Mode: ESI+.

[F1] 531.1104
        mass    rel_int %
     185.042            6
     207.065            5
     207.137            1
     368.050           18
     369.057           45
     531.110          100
Likely Syringetin-3-O-glucoside, COc1cc(-c2oc3cc(O)cc(O)c3c(=O)c2OC2OC(CO)C(O)C(O)C2O)cc(OC)c1O or a close isomer (C23H24O13, [M+Na]+). (p = 0.82). Retention time: 289 s.
Ranked candidates for C23H24O13 [M+Na]+: Syringetin-3-O-glucoside, COc1cc(-c2oc3cc(O)cc(O)c3c(=O)c2OC2OC(CO)C(O)C(O)C2O)cc(OC)c1O: 0.07 | eupatolitin 3-glucoside, COc1cc2oc(-c3ccc(O)c(O)c3)c(OC3OC(CO)C(O)C(O)C3O)c(=O)c2c(O)c1OC: 0.04 | not listed: 0.89

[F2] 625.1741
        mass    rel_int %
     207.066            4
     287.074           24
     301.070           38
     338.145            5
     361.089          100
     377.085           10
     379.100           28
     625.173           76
C26H34NaO16+; most likely C26H34O16 as [M+Na]+. No structure assigned. Likely class: Cinnamic acids and derivatives. A better scan would help confirm this. (p = 0.80). Retention time: 290 s.

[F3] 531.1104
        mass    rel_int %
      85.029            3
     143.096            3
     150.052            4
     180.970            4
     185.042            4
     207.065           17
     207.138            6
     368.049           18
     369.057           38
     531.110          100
Likely Syringetin-3-O-glucoside, COc1cc(-c2oc3cc(O)cc(O)c3c(=O)c2OC2OC(CO)C(O)C(O)C2O)cc(OC)c1O or a close isomer (C23H24O13, [M+Na]+). (p = 0.79). Retention time: 290 s.
Ranked candidates for C23H24O13 [M+Na]+: Syringetin-3-O-glucoside, COc1cc(-c2oc3cc(O)cc(O)c3c(=O)c2OC2OC(CO)C(O)C(O)C2O)cc(OC)c1O: 0.07 | eupatolitin 3-glucoside, COc1cc2oc(-c3ccc(O)c(O)c3)c(OC3OC(CO)C(O)C(O)C3O)c(=O)c2c(O)c1OC: 0.04 | not listed: 0.89

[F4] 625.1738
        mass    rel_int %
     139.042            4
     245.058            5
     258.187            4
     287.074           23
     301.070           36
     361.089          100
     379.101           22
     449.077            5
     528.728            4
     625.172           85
C26H34NaO16+; most likely C26H34O16 as [M+Na]+. No structure assigned. A better scan would help confirm this. (p = 0.80). Retention time: 291 s.

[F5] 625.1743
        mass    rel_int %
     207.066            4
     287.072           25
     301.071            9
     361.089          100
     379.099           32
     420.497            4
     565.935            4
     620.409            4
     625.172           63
C26H34NaO16+; most likely C26H34O16 as [M+Na]+. No structure assigned. A better scan would help confirm this. (p = 0.80). Retention time: 293 s.

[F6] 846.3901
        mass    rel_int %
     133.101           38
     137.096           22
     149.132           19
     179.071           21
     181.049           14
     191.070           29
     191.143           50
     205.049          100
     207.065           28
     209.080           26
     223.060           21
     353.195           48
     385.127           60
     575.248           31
Ion formula probably C44H56N5O12+. Another ion of the same compound would help confirm this. (p = 0.63). Retention time: 297 s.

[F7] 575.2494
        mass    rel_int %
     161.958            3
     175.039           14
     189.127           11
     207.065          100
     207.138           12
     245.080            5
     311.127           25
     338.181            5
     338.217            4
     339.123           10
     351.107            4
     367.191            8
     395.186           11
Ion formula probably C30H39O11+. (p = 0.73). Retention time: 321 s.

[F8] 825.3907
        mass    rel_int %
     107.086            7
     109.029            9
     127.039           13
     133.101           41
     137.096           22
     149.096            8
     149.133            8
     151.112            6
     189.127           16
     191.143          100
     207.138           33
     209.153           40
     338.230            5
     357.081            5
Small ions: 149.133 C11H17+, 133.101 C10H13+, 109.029 C6H5O2+. Retention time: 329 s.

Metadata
Organism or sample type: Adenium obesum
Acquired on: Orbitrap Fusion
Sample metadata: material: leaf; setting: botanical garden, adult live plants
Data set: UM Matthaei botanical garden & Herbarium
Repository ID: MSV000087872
